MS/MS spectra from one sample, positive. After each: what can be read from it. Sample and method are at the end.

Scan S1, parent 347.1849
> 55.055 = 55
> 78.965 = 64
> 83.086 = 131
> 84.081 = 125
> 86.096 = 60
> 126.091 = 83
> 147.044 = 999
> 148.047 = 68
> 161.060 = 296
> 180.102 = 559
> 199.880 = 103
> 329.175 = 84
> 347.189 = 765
Small ions: 126.091 C7H12NO+, 86.096 C5H12N+, 84.081 C5H10N+, 83.086 C6H11+, 55.055 C4H7+. RT 192 s.

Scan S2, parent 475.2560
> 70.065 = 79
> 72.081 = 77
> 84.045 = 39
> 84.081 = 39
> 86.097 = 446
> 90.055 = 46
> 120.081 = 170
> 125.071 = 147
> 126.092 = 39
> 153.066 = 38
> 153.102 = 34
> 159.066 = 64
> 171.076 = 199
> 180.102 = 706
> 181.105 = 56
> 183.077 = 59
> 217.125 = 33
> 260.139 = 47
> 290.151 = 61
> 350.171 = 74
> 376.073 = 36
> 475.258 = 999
Small ions: 171.076 C7H11N2O3+, 159.066 C7H11O4+, 153.066 C7H9N2O2+, 126.092 C7H12NO+, 125.071 C6H9N2O+, 120.081 C8H10N+, 90.055 C3H8NO2+, 86.097 C5H12N+, 84.081 C5H10N+, 84.045 C4H6NO+, 72.081 C4H10N+, 70.065 C4H8N+. RT 195 s.

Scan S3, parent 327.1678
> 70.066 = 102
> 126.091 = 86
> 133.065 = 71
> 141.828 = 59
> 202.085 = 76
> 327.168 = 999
Likely formula C17H24N2O3 ([M+Na]+, ion C17H24N2NaO3+). (p = 0.77). RT 203 s.
Ranked candidates for C17H24N2O3 [M+Na]+: Carperidine, CCOC(=O)C1(c2ccccc2)CCN(CCC(N)=O)CC1: 0.10; not listed: 0.90
Fragment ions: 70.066: C4H8N+; 126.091: C7H12NO+; 133.065: C9H9O+ (C8H15N2NaO2 lost); 202.085: C10H13NNaO2+ (C7H11NO lost); 327.168: precursor

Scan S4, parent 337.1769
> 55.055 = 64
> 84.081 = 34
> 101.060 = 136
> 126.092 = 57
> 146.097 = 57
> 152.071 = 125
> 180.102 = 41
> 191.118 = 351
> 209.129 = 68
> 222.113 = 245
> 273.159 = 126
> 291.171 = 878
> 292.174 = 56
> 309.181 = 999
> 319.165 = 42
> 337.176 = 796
Precursor loses C6H10O4 to 191.118. Tentative formulas, best first: C17H25N2O5+ (91% of fragment height). Top candidate: [M+H]+ of C17H24N2O5. Under C17H25N2O5+: assigned ions: 319.165 C17H23N2O4+, 309.181 C16H25N2O4+, 291.171 C16H23N2O3+, 273.159 C16H21N2O2+, 222.113 C12H16NO3+, 209.129 C11H17N2O2+, 191.118 C11H15N2O+, 180.102 C10H14NO2+, 152.071 C8H10NO2+, 146.097 C10H12N+, 126.092 C7H12NO+, 101.060 C5H9O2+, 55.055 C4H7+. RT 204 s.

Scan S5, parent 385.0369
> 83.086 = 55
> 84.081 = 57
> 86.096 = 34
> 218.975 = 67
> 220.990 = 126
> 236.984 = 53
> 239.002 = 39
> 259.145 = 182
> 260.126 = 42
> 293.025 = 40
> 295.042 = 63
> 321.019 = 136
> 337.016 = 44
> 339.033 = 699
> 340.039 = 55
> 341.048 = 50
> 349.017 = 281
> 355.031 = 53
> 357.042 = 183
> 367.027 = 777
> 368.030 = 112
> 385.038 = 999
Precursor loses H2O to 367.027, CO to 357.042, 2 H2O to 349.017, CH2O2 to 339.033. Tentative formulas, best first: C10H13N2O14+ (76% of fragment height); C11H17N2O9S2+ (83% of fragment height). Top candidate: [M+H]+ of C10H12N2O14. Under C10H13N2O14+: assigned ions: 367.027 C10H11N2O13+, 357.042 C9H13N2O13+, 349.017 C10H9N2O12+, 341.048 C9H13N2O12+, 339.033 C9H11N2O12+, 337.016 C9H9N2O12+, 321.019 C9H9N2O11+, 295.042 C8H11N2O10+, 293.025 C8H9N2O10+, 84.081 C5H10N+, 83.086 C6H11+. RT 205 s.

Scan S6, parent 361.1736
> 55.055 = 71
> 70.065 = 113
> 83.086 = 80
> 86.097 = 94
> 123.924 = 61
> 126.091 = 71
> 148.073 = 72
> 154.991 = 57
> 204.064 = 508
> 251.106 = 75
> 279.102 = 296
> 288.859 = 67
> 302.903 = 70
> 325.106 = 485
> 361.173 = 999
Small ions: 86.097 C5H12N+, 83.086 C6H11+, 70.065 C4H8N+, 55.055 C4H7+. RT 207 s.

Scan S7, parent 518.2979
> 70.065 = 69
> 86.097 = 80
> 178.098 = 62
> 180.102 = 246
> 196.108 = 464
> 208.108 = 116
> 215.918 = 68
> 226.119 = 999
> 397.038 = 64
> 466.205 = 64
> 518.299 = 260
Small ions: 86.097 C5H12N+, 70.065 C4H8N+. RT 210 s.

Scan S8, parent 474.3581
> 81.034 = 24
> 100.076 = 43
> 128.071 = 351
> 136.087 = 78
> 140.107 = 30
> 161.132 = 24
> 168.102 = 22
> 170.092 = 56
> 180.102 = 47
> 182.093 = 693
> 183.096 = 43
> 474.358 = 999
Small ions: 170.092 C7H12N3O2+, 136.087 C7H10N3+, 128.071 C6H10NO2+, 100.076 C5H10NO+. RT 214 s.

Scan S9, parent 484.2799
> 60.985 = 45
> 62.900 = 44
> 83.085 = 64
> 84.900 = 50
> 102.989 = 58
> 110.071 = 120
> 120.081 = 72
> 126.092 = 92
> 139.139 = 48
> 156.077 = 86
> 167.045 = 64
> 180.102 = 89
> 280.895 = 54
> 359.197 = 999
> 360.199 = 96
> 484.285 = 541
Small ions: 156.077 C6H10N3O2+, 126.092 C7H12NO+, 120.081 C8H10N+, 110.071 C5H8N3+, 83.085 C6H11+. RT 216 s.

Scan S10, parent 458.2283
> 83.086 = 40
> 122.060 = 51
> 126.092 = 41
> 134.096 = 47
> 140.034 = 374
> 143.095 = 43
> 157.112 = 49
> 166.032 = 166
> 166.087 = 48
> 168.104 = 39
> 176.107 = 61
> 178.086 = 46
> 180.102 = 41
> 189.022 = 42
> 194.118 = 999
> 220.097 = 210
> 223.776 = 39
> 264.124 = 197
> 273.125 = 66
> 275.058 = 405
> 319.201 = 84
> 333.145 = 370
Best ion formula, uncertain: C24H32N3O6+. (p = 0.58). RT 218 s.
Fragment ions: 83.086: C6H11+; 122.060: C7H8NO+; 126.092: C7H12NO+; 134.096: C9H12N+; 140.034: C6H6NO3+; 166.087: C9H12NO2+; 176.107: C11H14NO+; 178.086: C10H12NO2+; 180.102: C10H14NO2+; 194.118: C11H16NO2+; 220.097: C12H14NO3+; 264.124: C14H18NO4+ (C10H14N2O2 lost); 273.125: C15H17N2O3+ (C9H15NO3 lost); 319.201: C18H27N2O3+ (C6H5NO3 lost); 333.145: C17H21N2O5+ (C7H11NO lost)

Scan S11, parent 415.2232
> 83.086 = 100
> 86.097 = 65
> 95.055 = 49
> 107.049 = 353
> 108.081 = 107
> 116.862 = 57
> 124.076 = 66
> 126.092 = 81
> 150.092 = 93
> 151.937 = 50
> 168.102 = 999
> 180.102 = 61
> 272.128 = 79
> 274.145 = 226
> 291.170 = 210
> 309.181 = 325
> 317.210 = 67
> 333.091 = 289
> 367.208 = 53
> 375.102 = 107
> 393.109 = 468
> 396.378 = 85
Best ion formula, uncertain: C23H31N2O5+. (p = 0.55). RT 218 s.
Fragment ions: 83.086: C6H11+; 86.097: C5H12N+; 107.049: C7H7O+; 108.081: C7H10N+; 124.076: C7H10NO+; 126.092: C7H12NO+; 150.092: C9H12NO+; 168.102: C9H14NO2+; 180.102: C10H14NO2+; 272.128: C16H18NO3+ (C7H13NO2 lost); 274.145: C16H20NO3+ (C7H11NO2 lost); 291.170: C16H23N2O3+ (C7H8O2 lost); 309.181: C16H25N2O4+ (C7H6O lost)

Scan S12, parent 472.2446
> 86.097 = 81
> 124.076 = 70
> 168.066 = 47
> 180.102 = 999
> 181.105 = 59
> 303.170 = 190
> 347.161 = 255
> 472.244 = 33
Tentative formulas, best first: C25H34N3O6+ (100% of fragment height). Top candidate: [M+H]+ of C25H33N3O6. Under C25H34N3O6+: fragment formulas: 347.161 C18H23N2O5+, 303.170 C17H23N2O3+, 180.102 C10H14NO2+, 168.066 C8H10NO3+, 124.076 C7H10NO+, 86.097 C5H12N+. RT 223 s.

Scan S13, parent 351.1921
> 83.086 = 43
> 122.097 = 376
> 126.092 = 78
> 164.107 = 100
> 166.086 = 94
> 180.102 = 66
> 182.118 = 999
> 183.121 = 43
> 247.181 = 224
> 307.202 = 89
Best ion formula, uncertain: C18H27N2O5+. (p = 0.83). RT 225 s.
Fragment ions: 83.086: C6H11+; 122.097: C8H12N+; 126.092: C7H12NO+; 164.107: C10H14NO+ (C8H13NO4 lost); 166.086: C9H12NO2+ (C9H15NO3 lost); 180.102: C10H14NO2+ (C8H13NO3 lost); 182.118: C10H16NO2+ (C8H11NO3 lost); 247.181: C15H23N2O+ (C3H4O4 lost); 307.202: C17H27N2O3+ (CO2 lost)

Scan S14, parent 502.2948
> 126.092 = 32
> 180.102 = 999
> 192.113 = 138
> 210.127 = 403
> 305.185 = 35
Tentative formulas, best first: C24H44N3O6S+ (91% of fragment height). RT 228 s.

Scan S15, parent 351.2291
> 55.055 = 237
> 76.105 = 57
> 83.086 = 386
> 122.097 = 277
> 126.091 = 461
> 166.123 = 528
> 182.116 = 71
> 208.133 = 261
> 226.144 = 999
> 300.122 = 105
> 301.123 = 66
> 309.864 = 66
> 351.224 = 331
Small ions: 126.091 C7H12NO+, 122.097 C8H12N+, 83.086 C6H11+, 55.055 C4H7+. Tentative formulas, best first: C19H31N2O4+ (77% of fragment height). RT 229 s.

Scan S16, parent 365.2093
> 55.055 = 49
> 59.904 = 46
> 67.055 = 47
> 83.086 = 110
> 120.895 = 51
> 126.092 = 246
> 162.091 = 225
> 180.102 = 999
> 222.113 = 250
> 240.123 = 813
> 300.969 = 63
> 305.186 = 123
Small ions: 126.092 C7H12NO+, 83.086 C6H11+. RT 233 s.

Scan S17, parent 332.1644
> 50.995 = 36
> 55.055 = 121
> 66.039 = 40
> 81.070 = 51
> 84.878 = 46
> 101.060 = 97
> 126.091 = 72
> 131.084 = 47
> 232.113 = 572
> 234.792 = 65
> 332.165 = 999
Likely formula C22H22NO2 ([M]+, ion C22H22NO2+). (p = 0.83). RT 237 s.
Ranked candidates for C22H22NO2 [M]+: 5-(3,5-diphenylpyridin-1-ium-1-yl)pentanoic acid, O=C(O)CCCC[n+]1cc(-c2ccccc2)cc(-c2ccccc2)c1: 0.48; O=C(O)CCCC[n+]1ccc(C=Cc2cccc3ccccc23)cc1 (in silico): 0.06; not listed: 0.46
Fragment ions: 55.055: C4H7+; 81.070: C6H9+; 101.060: C5H9O2+; 126.091: C7H12NO+; 232.113: C17H14N+ (C5H8O2 lost); 332.165: precursor

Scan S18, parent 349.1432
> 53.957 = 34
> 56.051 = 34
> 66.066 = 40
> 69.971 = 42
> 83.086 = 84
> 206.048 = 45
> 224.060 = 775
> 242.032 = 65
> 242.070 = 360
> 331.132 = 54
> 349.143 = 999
Tentative formulas, best first: C14H25N2O6S+ (68% of fragment height). Top candidate: [M+H]+ of C14H24N2O6S. Under C14H25N2O6S+: fragment formulas: 331.132 C14H23N2O5S+, 242.070 C7H16NO6S+, 224.060 C7H14NO5S+, 206.048 C7H12NO4S+, 83.086 C6H11+. RT 256 s.

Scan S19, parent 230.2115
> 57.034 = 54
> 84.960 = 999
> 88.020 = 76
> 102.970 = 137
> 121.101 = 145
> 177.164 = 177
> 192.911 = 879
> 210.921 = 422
Best ion formula, uncertain: C13H28NO2+. Much of the strong signal is not assigned to this ion. RT 263 s.

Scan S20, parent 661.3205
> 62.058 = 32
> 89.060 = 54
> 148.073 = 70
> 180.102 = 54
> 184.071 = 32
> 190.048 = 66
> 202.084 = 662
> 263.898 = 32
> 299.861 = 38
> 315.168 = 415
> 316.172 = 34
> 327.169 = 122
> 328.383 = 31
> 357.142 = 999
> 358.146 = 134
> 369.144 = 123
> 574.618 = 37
Likely formula C34H46N4O8 ([M+Na]+, ion C34H46N4NaO8+). (p = 0.78). RT 266 s.
Fragment ions: 148.073: C7H11NNaO+; 180.102: C10H14NO2+; 190.048: C8H9NNaO3+; 202.084: C10H13NNaO2+; 327.169: C17H24N2NaO3+; 369.144: C20H21N2O5+

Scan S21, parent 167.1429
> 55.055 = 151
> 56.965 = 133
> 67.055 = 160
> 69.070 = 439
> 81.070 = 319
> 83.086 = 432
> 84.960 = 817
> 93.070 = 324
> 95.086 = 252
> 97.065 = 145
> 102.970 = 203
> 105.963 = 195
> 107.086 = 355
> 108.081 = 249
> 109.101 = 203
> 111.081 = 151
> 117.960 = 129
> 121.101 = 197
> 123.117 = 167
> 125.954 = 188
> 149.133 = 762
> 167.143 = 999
The ion is C11H19O+. (p = 1.00). RT 266 s.
Fragment ions: 55.055: C4H7+ (C7H12O lost); 67.055: C5H7+ (C6H12O lost); 69.070: C5H9+ (C6H10O lost); 81.070: C6H9+ (C5H10O lost); 83.086: C6H11+ (C5H8O lost); 93.070: C7H9+ (C4H10O lost); 95.086: C7H11+ (C4H8O lost); 97.065: C6H9O+ (C5H10 lost); 107.086: C8H11+ (C3H8O lost); 109.101: C8H13+ (C3H6O lost); 111.081: C7H11O+ (C4H8 lost); 121.101: C9H13+ (C2H6O lost); 123.117: C9H15+ (C2H4O lost); 149.133: C11H17+ (H2O lost); 167.143: precursor

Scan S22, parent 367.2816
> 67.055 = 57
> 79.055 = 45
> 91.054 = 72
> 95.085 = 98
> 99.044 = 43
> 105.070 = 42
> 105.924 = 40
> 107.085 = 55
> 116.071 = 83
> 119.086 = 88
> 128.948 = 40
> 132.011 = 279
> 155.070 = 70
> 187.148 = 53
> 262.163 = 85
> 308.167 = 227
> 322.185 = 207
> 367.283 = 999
Small ions: 119.086 C9H11+, 116.071 C5H10NO2+, 107.085 C8H11+, 105.070 C8H9+, 99.044 C5H7O2+, 95.085 C7H11+, 91.054 C7H7+, 79.055 C6H7+, 67.055 C5H7+. RT 274 s.

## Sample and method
Species: Homo sapiens
Acquired on: Q Exactive
Preparation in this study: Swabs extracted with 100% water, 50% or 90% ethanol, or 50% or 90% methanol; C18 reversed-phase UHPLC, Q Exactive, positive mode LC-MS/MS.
Method: C18 RP-UHPLC Q Exactive positive
Material: feces
Title: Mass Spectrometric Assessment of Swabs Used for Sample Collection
Tags: Swab, metabolomics, GNPS, feces
